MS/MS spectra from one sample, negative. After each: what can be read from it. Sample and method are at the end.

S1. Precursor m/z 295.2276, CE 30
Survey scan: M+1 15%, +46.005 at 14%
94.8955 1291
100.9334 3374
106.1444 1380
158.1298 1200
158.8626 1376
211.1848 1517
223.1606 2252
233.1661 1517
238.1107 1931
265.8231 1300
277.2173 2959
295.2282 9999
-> The ion is C18H31O3-. This scan alone may not settle the call. Much of the strong signal is not assigned to this ion. Elutes at 13.6 min.

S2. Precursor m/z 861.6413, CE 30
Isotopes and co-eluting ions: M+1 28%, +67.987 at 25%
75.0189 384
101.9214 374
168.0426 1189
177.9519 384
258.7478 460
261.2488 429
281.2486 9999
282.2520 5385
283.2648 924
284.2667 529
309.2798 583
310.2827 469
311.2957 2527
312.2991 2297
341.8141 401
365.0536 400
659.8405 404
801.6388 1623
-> Probably PC 38:1, C46H90NO8P, as [M+HCOO]-. The selected precursor is its M+1 isotope peak. Elutes at 13.7 min.

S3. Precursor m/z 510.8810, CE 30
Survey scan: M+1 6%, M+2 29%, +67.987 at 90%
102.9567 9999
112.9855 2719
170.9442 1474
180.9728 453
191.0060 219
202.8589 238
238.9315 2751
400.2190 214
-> Reads as inorganic or metal-containing ion. Elutes at 13.7 min.

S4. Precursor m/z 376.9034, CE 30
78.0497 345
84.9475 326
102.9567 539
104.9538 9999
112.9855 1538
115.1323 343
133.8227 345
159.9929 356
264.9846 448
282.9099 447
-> Reads as inorganic or metal-containing ion. The spectrum may be mixed. Elutes at 13.7 min.

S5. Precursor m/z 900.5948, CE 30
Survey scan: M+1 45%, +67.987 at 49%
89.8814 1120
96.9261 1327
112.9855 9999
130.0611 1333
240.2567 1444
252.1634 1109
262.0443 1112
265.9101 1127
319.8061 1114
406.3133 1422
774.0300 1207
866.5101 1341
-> Best ion formula, uncertain: C46H88NNaO12P-. Another ion of the same compound would help confirm this. Elutes at 13.7 min.
Peak assignments: 406.3133 = C28H40NO-; 265.9101 = C3NaO11P-•; 112.9855 = C2H2NaO4-

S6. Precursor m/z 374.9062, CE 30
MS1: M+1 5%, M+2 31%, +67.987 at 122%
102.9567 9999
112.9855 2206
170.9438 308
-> Reads as salt cluster ion (C5H5O10ClNa5-). Elutes at 13.7 min.

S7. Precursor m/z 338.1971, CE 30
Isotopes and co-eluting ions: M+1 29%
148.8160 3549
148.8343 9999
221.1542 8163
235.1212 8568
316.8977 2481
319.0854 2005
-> Best ion formula, uncertain: C18H28NO5-. This scan alone may not settle the call. Much of the strong signal is not assigned to this ion. Elutes at 13.7 min.

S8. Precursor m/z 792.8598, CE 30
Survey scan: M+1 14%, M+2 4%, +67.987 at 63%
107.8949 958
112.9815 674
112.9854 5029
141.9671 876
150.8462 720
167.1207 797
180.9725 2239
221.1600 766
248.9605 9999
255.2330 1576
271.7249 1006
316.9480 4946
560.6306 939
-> Reads as salt cluster ion (C12O12F18Na5-). Elutes at 13.7 min.

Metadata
Sample origin: Helicoverpa armigera
Acquired on: Thermo Fusion Tribrid Orbitrap
Preparation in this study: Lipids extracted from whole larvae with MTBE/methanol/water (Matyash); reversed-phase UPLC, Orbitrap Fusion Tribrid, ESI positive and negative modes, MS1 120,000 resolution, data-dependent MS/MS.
Material: whole larvae
Time: late response (48 h)
Method: negative mode
Medium: artificial diet
Treatment: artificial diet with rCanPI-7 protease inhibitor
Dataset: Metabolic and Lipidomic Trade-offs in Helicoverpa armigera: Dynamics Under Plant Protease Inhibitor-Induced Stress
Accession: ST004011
